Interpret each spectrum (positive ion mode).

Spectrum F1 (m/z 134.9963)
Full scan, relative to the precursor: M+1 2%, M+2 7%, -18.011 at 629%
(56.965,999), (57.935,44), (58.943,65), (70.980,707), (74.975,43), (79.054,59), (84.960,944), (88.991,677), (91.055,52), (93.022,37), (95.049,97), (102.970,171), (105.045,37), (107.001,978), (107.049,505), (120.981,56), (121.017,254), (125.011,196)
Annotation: Probably not a sample metabolite as such: calcium adduct ion, CaC2H7O4+. Retention time: 648 s. Collision energy 60.

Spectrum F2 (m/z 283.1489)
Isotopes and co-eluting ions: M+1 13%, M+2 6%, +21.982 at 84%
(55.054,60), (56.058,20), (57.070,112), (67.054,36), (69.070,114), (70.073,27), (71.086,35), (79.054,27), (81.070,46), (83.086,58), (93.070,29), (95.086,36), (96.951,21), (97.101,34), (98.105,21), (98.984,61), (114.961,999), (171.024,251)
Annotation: Ion C12H28O3PS+, likely [M+H]+ of C12H27O3PS; structure open. Retention time: 587 s. Collision energy 60.
Peak assignments: 171.024 C4H12O3PS+; 114.961 H4O3PS+; 83.086 C6H11+; 81.070 C6H9+; 69.070 C5H9+; 57.070 C4H9+; 55.054 C4H7+

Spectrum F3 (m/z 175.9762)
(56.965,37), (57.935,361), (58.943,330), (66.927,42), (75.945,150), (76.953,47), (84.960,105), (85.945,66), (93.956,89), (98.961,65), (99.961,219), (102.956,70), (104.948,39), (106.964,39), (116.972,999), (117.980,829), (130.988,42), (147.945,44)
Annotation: Reads as inorganic or metal-containing ion. The spectrum may be mixed. Retention time: 610 s. Collision energy 60.

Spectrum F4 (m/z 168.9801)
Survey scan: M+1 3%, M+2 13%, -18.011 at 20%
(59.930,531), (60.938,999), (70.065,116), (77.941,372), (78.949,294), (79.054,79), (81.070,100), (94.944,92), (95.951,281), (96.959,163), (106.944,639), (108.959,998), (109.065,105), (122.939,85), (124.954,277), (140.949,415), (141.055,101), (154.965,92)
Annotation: Reads as inorganic or metal-containing ion. Retention time: 607 s. Collision energy 60.

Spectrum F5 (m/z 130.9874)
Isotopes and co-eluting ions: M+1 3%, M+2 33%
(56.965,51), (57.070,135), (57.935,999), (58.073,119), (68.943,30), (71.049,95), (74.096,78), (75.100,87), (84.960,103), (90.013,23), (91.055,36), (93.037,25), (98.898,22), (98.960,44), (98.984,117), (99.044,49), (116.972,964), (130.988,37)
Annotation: Reads as inorganic or metal-containing ion. Retention time: 604 s. Collision energy 60.

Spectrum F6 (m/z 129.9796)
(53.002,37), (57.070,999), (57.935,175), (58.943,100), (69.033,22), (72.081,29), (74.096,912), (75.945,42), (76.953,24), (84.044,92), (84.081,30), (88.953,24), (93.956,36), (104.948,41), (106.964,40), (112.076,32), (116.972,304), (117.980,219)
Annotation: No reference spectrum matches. No formula scored well. The spectrum may be mixed. Retention time: 606 s. Collision energy 60.

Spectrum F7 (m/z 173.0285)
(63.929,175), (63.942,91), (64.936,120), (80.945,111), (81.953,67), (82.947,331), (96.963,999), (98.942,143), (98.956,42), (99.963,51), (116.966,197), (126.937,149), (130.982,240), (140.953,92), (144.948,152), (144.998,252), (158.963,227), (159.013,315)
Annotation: Reads as inorganic or metal-containing ion. The spectrum may be mixed. Retention time: 638 s. Collision energy 60.

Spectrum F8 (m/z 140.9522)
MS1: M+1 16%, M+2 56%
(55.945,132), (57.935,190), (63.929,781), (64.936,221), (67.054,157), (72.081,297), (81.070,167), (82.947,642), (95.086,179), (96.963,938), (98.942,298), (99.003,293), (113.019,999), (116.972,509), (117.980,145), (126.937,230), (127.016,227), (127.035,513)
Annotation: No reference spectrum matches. No formula scored well. Losses from the precursor: C2H2O to 98.942, CO2 to 96.963. Retention time: 645 s. Collision energy 60.

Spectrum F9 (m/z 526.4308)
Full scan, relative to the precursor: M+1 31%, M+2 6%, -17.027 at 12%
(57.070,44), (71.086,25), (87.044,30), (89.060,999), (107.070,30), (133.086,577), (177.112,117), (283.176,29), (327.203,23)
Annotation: [M+NH4]+ of C27H56O8; a weak lead is CCCCCCCCCCCCCOCCOCCOCCOCCOCCOCCOCCO or something close to it. Likely class: Organooxygen compounds. Retention time: 633 s. Collision energy 60.
Structure candidates for C27H56O8 [M+NH4]+, most likely first: CCCCCCCCCCCCCOCCOCCOCCOCCOCCOCCOCCO 68%; CC(C)CCCCCCCCCCOCCOCCOCCOCCOCCOCCOCCO 4%; not listed 28%
Peak assignments: 57.070 C4H9+

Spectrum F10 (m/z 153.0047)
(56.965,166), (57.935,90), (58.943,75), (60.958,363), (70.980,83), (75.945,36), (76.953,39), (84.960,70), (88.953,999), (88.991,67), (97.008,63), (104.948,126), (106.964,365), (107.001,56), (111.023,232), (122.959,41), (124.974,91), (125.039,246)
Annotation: Reads as inorganic or metal-containing ion. The spectrum may be mixed. Retention time: 610 s. Collision energy 60.

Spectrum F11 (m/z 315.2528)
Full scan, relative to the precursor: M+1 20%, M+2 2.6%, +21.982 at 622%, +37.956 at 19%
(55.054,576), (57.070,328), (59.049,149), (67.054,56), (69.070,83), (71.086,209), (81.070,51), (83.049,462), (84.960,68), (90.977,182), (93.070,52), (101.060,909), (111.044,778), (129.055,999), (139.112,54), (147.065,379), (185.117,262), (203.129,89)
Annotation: [M+H]+ of C18H34O4; probably Dibutyl sebacate, CCCCOC(=O)CCCCCCCCC(=O)OCCCC or a near isomer. Likely class: Fatty Acyls. Retention time: 628 s. Collision energy 60.
Peak assignments: 185.117 C10H17O3+; 147.065 C6H11O4+; 139.112 C9H15O+; 129.055 C6H9O3+; 111.044 C6H7O2+; 101.060 C5H9O2+; 93.070 C7H9+; 83.049 C5H7O+; 81.070 C6H9+; 71.086 C5H11+; 69.070 C5H9+; 67.054 C5H7+; 59.049 C3H7O+; 57.070 C4H9+; 55.054 C4H7+

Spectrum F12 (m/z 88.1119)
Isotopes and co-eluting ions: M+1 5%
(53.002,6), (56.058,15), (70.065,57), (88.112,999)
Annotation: Best ion formula, uncertain: C5H14N+. Retention time: 589 s. Collision energy 60.

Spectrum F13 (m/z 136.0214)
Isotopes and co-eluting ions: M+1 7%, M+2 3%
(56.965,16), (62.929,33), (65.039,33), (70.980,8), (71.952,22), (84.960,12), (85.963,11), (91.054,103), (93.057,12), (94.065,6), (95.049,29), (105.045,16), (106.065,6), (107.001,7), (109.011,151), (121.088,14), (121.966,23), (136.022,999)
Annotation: Composition C7H6NS+; not identified further. Retention time: 598 s. Collision energy 60.

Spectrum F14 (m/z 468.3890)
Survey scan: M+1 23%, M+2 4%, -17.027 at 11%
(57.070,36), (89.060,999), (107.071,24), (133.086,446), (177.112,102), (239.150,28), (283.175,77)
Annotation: Ion C24H54NO7+, likely [M+NH4]+ of C24H50O7; structure open. Likely class: Organooxygen compounds. Retention time: 619 s. Collision energy 60.
Structure candidates for C24H50O7 [M+NH4]+, most likely first: Hexaethylene glycol monododecyl ether, CCCCCCCCCCCCOCCOCCOCCOCCOCCOCCO 15%; CCCCCCCCCCC(C)OCCOCCOCCOCCOCCOCCO (in silico) 5%; CCCCCCCC(CCCC)OCCOCCOCCOCCOCCOCCO 4%; not listed 76%
Peak assignments: 283.175 C12H27O7+

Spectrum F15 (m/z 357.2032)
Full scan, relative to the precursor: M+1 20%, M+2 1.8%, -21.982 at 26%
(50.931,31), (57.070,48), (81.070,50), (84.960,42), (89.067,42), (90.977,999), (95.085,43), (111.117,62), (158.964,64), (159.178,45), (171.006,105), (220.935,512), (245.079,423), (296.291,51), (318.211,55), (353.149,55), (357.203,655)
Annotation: Best ion formula, uncertain: C20H30NaO4+. This spectrum alone may not be enough to confirm it. Some main peaks are unassigned, so the spectrum may be mixed. Retention time: 627 s. Collision energy 60.

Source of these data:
Instrument: Thermo Q Exactive Orbitrap
Study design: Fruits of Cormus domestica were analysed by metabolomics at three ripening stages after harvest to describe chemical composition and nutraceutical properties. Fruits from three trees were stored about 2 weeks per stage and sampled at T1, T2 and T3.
Material: cytokinin standard mix
Method: positive mode, data-dependent top5 MS2
Run type: standard
Run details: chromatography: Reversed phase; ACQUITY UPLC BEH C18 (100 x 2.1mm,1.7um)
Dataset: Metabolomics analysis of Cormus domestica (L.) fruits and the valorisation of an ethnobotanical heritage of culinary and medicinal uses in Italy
